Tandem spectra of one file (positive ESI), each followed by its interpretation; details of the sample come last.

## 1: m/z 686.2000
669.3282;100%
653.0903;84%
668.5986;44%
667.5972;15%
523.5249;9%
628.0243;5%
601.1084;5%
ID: Reads as siloxane background ion. A better scan would help confirm this. Observed at 20.7 min.

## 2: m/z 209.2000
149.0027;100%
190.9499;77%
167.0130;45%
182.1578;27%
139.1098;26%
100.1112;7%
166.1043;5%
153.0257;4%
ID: Composition C13H25N2+; not identified further. A better scan would help confirm this. Much of the strong signal is not assigned to this ion. Observed at 20.9 min.

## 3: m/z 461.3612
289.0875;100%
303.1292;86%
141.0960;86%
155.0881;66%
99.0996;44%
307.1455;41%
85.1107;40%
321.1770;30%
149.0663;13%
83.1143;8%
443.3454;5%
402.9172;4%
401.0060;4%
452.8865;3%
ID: Composition C29H49O4+; not identified further. A better scan would help confirm this. Much of the strong signal is not assigned to this ion. Observed at 20.9 min.

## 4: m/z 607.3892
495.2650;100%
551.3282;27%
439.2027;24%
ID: Ion C38H56O4P+, likely [M+H]+ of C38H55O4P; structure open. Likely class: Organic phosphoric acids and derivatives. Observed at 21.1 min.
Possible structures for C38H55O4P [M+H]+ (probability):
  CC(C)(C)c1ccc(OP(=O)(Oc2ccc(C(C)(C)C)cc2C(C)(C)C)Oc2ccc(C(C)(C)C)cc2C(C)(C)C)cc1 (in silico) (16%)
  (2-tert-butylphenyl) bis(2,4-ditert-butylphenyl) phosphate, CC(C)(C)c1ccc(OP(=O)(Oc2ccccc2C(C)(C)C)Oc2ccc(C(C)(C)C)cc2C(C)(C)C)c(C(C)(C)C)c1 (4%)
  not listed (80%)
Peak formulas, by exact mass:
  439.2027: C26H32O4P+
  495.2650: C30H40O4P+
  551.3282: C34H48O4P+

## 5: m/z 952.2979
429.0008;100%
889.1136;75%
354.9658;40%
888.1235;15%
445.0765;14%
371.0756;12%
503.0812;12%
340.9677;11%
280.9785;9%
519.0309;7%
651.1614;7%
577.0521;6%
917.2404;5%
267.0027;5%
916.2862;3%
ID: Reads as siloxane background ion. A better scan would help confirm this. Observed at 21.2 min.

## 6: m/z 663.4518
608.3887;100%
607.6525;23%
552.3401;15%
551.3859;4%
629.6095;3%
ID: Ion formula probably C42H64O4P+. A better scan would help confirm this. Much of the strong signal is not assigned to this ion. Observed at 21.2 min.

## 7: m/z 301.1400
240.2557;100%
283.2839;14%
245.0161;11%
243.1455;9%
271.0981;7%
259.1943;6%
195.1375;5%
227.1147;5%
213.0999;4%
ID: Composition C16H22NaO4+; not identified further. This ion alone may not settle the call. Observed at 21.2 min.

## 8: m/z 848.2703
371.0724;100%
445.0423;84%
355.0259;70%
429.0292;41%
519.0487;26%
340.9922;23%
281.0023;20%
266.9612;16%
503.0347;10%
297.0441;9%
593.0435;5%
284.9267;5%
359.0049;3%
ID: Reads as siloxane background ion. A better scan would help confirm this. Observed at 21.3 min.

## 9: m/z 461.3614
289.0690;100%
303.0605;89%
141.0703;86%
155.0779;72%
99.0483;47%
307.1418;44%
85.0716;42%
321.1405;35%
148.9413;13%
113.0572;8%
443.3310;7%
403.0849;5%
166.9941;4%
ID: Composition C29H49O4+; not identified further. A better scan would help confirm this. Much of the strong signal is not assigned to this ion. Observed at 21.3 min.

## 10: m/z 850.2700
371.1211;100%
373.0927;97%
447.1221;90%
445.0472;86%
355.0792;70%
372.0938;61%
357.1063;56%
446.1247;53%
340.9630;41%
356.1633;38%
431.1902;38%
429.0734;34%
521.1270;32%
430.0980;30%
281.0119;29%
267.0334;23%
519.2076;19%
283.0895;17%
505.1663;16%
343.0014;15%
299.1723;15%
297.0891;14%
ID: Reads as siloxane background ion. A better scan would help confirm this. Observed at 21.3 min.

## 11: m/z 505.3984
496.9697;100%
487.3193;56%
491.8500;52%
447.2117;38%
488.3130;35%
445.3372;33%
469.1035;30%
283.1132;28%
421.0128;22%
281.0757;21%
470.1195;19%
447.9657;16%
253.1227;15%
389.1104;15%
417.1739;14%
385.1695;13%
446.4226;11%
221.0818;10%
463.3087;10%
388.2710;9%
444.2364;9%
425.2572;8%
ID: Ion formula probably C30H53N2O4+. A better scan would help confirm this. Much of the strong signal is not assigned to this ion. Observed at 21.3 min.

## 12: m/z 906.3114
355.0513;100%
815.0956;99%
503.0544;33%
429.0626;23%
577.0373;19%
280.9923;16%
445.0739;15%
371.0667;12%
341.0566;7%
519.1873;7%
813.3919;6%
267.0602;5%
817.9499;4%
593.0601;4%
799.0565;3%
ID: Reads as siloxane background ion. A better scan would help confirm this. Observed at 21.4 min.

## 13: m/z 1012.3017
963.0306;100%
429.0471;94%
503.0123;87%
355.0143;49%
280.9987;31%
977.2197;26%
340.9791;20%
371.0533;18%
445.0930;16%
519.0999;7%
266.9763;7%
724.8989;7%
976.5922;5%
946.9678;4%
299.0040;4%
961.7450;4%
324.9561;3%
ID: Reads as siloxane background ion. A better scan would help confirm this. Observed at 21.5 min.

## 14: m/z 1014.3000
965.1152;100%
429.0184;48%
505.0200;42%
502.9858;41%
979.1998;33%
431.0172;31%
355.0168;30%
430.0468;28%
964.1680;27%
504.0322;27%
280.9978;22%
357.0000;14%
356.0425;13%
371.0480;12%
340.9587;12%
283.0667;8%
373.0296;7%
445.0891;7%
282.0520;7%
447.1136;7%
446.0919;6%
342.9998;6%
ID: Reads as siloxane background ion. A better scan would help confirm this. Observed at 21.5 min.

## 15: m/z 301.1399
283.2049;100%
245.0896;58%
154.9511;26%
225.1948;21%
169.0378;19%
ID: Composition C16H22NaO4+; not identified further. This ion alone may not settle the call. Observed at 21.6 min.

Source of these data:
Mass spectrometer: LTQ Velos ETD
Method: lipidomics LC-MS/MS positive mode
Run type: blank
Study: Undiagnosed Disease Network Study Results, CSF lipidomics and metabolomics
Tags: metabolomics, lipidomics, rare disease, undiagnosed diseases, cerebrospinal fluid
